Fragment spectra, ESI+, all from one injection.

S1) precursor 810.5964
146.9820 100 = C2H5NaO4P+; 627.5327 90; 605.5513 57 = C39H73O4+; 751.5253 30 = C41H77NaO8P+ loss of C3H9N; 810.6000 12 = precursor; 184.0736 10; 467.2542 6 = C23H41NaO6P+; 628.5407 3; 265.2532 2
Interpretation: Ion formula C44H86NNaO8P+; adduct and structure open. This scan alone may not settle the call. Estimated probability 0.92. Eluted at 22.0 min.

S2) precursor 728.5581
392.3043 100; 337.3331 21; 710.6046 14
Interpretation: Ion formula probably C41H79NO7P+. This scan alone may not settle the call. Estimated probability 0.80. Eluted at 22.1 min.

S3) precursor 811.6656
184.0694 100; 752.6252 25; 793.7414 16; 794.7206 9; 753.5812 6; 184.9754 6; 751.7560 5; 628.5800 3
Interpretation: Ion formula C47H92N2O6P+; adduct and structure open. This scan alone may not settle the call. Eluted at 22.1 min.

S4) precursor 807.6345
624.5696 100; 748.5629 38 = C42H80NNaO6P+ loss of C3H9N; 146.9821 11 = C2H5NaO4P+; 625.5741 7; 807.6365 3 = precursor; 749.5684 3; 584.5780 3; 602.5889 2
Interpretation: Tentatively the lipid SM 40:2;O2 (C45H89N2O6P, [M+Na]+). Estimated probability 0.51. Eluted at 22.2 min.

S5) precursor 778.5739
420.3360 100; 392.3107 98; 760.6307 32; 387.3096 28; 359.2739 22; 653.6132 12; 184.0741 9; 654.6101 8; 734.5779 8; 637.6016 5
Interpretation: Ion formula C45H81NO7P+; adduct and structure open. This scan alone may not settle the call. Eluted at 22.4 min.

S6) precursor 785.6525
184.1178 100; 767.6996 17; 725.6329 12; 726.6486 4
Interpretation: Ion formula probably C45H90N2O6P+. Much of the strong signal is not assigned to this ion. Eluted at 22.5 min.

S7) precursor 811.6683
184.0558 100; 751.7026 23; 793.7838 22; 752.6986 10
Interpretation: Ion formula probably C47H92N2O6P+. This scan alone may not settle the call. Much of the strong signal is not assigned to this ion. Eluted at 22.5 min.

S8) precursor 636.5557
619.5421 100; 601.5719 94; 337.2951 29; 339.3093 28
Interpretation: Ion formula probably C39H74NO5+. This scan alone may not settle the call. Much of the strong signal is not assigned to this ion. Eluted at 22.5 min.

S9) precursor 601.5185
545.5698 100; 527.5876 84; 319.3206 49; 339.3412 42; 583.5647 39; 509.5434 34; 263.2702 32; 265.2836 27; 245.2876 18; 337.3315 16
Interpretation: Ion formula probably C39H69O4+. This scan alone may not settle the call. Eluted at 22.5 min.

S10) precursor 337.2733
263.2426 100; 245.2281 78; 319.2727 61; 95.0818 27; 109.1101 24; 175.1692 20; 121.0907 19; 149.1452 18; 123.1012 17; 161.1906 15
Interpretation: Ion formula probably C21H37O3+. Eluted at 22.5 min.

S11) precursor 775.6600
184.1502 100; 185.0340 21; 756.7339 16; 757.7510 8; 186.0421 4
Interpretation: Ion formula probably C44H90N2O6P+. What was isolated is the M+2 isotope of that ion. Eluted at 22.7 min.

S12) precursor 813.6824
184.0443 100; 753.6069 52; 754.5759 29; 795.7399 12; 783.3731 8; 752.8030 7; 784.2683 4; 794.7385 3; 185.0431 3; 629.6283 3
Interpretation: Likely the lipid SM 42:2;O2 (C47H93N2O6P, [M+H]+). This scan alone may not settle the call. Estimated probability 0.89. Eluted at 22.7 min.

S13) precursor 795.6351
612.5705 100; 736.5639 44 = C41H80NNaO6P+ loss of C3H9N; 613.5745 38; 737.5674 18; 146.9823 18 = C2H5NaO4P+; 795.6378 3 = precursor; 572.5784 3; 590.5903 3; 614.5819 3
Interpretation: C44H89N2NaO6P+; most likely C44H89N2O6P as [M+Na]+. No structure assigned. Likely class: Sphingolipids. Estimated probability 0.78. Eluted at 22.7 min.

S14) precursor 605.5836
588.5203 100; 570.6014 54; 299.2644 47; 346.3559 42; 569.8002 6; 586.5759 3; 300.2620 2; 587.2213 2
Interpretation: Reads as inorganic or metal-containing ion. This scan alone may not settle the call. Estimated probability 0.78. Eluted at 22.7 min.

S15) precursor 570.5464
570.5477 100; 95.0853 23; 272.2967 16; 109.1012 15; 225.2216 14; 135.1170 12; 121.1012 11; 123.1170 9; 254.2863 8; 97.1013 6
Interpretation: Low-mass fragments fit 135.1170 C10H15+, 123.1170 C9H15+, 121.1012 C9H13+, 109.1012 C8H13+, 97.1013 C7H13+, 95.0853 C7H11+. Eluted at 22.7 min.

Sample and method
Organism or sample type: Homo sapiens
MS platform: LTQ Velos ETD
Method: LC-MS/MS lipidomics, positive mode
Material: blood plasma
Study: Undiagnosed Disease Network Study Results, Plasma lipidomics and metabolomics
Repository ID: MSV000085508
